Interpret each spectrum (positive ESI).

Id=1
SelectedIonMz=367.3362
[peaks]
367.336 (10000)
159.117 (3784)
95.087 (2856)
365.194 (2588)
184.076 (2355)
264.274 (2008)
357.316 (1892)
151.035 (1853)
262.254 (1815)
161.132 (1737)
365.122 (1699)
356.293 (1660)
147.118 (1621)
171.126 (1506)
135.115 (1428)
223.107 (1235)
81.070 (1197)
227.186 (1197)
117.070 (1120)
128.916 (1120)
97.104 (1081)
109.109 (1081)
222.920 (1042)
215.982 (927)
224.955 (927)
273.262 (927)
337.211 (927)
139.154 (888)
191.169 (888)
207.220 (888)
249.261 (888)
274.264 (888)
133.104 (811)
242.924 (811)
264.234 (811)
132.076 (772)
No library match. No confident formula. By mass alone: 159.117 C12H15+, 147.118 C11H15+, 117.070 C9H9+, 81.070 C6H9+. RT = 11.1 min

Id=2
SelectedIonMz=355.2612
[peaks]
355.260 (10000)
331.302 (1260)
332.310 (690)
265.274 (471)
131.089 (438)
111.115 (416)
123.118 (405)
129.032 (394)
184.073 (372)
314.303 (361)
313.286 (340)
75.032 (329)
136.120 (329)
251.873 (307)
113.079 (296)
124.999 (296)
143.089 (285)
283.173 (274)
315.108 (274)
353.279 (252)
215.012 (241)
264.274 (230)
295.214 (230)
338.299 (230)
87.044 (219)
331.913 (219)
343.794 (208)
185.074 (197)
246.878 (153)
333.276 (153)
Ion formula C22H36NaO2+; adduct and structure open. This ion alone may not settle the call. RT = 10.8 min

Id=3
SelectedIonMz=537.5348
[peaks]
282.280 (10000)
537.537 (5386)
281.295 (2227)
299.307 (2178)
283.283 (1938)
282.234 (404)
Tentatively N-[2-(hexadecanoylamino)ethyl]hexadecanamide, CCCCCCCCCCCCCCCC(=O)NCCNC(=O)CCCCCCCCCCCCCCC or a related isomer (C34H68N2O2, [M+H]+). Likely class: Fatty Acyls. RT = 11.7 min.
Structure candidates for C34H68N2O2 [M+H]+, most likely first: N-[2-(hexadecanoylamino)ethyl]hexadecanamide, CCCCCCCCCCCCCCCC(=O)NCCNC(=O)CCCCCCCCCCCCCCC (0.40) | not listed (0.60)
Peaks: 281.295 C18H37N2+ | 282.280 C18H36NO+ | 299.307 C18H39N2O+ | 537.537 precursor

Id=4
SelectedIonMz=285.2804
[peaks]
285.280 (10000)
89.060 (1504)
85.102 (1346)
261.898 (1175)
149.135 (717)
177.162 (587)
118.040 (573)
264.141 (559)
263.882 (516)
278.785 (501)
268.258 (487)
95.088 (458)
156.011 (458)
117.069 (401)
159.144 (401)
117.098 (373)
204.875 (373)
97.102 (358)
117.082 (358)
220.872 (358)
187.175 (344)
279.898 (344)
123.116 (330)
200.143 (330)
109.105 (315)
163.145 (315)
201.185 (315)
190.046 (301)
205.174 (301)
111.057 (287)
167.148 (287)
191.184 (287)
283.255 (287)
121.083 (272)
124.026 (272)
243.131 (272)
Best ion formula, uncertain: C18H37O2+. A better scan would help confirm this. RT = 11.4 min

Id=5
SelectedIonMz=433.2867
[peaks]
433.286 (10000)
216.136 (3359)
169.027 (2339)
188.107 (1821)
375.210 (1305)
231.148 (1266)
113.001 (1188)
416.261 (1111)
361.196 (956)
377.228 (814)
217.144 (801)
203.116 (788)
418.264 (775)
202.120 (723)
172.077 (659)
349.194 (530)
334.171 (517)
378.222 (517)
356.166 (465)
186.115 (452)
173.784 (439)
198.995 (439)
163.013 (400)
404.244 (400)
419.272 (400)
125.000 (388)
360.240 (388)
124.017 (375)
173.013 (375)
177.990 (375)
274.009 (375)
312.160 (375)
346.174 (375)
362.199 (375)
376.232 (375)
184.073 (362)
Best ion formula, uncertain: C28H37N2O2+. RT = 11.2 min

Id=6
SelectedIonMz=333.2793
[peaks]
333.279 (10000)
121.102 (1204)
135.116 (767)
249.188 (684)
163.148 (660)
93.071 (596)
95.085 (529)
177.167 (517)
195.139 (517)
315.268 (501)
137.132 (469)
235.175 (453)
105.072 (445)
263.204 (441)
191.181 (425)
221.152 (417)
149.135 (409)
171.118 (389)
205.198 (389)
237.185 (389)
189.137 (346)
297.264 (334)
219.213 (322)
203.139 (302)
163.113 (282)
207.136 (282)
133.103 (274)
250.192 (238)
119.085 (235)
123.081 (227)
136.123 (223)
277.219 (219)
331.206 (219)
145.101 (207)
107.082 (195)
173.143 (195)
Ion formula C22H37O2+; adduct and structure open. RT = 10.8 min

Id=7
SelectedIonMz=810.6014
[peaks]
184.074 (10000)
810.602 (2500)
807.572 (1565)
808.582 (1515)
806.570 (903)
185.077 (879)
Likely formula C46H84NO8P ([M+H]+, ion C46H85NO8P+). Likely class: Glycerophospholipids. A better scan would help confirm this. RT = 11.2 min.
Peaks: 184.074 C5H15NO4P+ | 810.602 precursor

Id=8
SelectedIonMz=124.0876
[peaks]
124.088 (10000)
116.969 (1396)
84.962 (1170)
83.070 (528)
Best ion formula, uncertain: C6H10N3+. A better scan would help confirm this. RT = 11.1 min

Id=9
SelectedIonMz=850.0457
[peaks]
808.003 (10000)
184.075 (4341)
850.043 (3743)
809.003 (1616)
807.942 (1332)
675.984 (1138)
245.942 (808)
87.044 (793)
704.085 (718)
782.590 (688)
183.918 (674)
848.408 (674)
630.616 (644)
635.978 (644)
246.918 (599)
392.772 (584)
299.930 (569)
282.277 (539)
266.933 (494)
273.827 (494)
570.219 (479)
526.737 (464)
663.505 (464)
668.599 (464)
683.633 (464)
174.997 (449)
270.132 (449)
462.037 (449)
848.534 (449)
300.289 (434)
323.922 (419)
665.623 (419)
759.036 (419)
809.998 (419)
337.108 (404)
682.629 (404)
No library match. No confident formula. Precursor loses C3H6 to 808.003. By mass alone: 87.044 C4H7O2+. RT = 11.2 min

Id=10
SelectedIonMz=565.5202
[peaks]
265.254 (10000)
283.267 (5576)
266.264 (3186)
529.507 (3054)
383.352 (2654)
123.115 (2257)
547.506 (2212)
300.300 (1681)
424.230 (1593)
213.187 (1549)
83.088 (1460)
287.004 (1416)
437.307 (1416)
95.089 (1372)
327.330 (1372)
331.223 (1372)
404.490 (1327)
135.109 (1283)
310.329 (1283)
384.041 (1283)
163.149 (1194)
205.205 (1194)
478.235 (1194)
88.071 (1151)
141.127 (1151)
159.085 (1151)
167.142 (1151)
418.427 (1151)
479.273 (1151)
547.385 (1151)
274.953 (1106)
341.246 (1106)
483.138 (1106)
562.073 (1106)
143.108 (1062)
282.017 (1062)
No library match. No confident formula. By mass alone: 163.149 C12H19+, 143.108 C8H15O2+. RT = 10.9 min

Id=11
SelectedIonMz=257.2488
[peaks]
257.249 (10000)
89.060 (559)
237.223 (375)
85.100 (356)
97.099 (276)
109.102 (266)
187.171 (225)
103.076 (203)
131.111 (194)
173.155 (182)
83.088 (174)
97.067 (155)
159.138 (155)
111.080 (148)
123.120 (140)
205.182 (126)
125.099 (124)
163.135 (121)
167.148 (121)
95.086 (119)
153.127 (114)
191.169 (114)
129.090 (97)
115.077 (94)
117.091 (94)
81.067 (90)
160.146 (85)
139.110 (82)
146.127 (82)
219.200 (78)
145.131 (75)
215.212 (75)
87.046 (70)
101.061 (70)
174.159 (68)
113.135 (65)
Ion formula C16H33O2+; adduct and structure open. RT = 10.6 min

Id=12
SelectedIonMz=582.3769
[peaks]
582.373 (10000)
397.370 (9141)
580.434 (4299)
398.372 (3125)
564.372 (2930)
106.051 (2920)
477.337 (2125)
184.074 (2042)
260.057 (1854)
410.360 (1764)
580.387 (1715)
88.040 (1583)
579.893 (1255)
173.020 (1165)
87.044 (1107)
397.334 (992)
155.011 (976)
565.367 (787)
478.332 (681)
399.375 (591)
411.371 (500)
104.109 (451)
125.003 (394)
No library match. No confident formula. By mass alone: 106.051 C3H8NO3+, 88.040 C3H6NO2+, 87.044 C4H7O2+. RT = 11.1 min

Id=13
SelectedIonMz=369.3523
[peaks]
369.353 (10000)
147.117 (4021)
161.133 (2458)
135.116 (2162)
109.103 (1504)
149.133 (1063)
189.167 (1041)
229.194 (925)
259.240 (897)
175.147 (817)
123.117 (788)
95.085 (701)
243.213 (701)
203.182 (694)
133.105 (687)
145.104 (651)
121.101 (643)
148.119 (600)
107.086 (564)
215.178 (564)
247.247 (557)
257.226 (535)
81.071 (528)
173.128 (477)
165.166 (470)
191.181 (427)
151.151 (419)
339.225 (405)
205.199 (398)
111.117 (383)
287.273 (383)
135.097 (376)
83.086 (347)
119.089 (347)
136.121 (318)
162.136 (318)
Ion formula C27H45+; adduct and structure open. A better scan would help confirm this. RT = 10.8 min

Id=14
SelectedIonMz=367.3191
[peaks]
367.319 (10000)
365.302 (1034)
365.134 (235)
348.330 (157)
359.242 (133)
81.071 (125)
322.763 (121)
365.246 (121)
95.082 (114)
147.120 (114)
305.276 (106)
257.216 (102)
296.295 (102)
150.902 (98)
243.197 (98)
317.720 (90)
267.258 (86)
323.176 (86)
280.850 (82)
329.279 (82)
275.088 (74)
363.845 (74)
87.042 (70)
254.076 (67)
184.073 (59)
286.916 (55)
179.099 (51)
Best ion formula, uncertain: C21H44NaO3+. A better scan would help confirm this. RT = 11.5 min

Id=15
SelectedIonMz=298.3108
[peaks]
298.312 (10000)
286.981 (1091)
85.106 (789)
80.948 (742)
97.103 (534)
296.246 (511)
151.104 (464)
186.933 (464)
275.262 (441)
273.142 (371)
Best ion formula, uncertain: C19H40NO+. RT = 11.6 min

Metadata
Organism or sample type: Mus musculus
MS platform: Bruker impact HD (Q-TOF)
Preparation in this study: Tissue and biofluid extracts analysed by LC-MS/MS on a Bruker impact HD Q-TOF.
Study design: Metabolomics of maternal and fetal tissues and biofluids in a mouse maternal immune stimulation (MIA) model at embryonic day 17.5. Dams were injected with saline or poly(I:C), and many organs were sampled to study the fetomaternal metabolome and the microbiome's role.
Sample: time: embryonic day 17.5; material: colon; treatment: poly(I:C) (maternal immune stimulation)
Study: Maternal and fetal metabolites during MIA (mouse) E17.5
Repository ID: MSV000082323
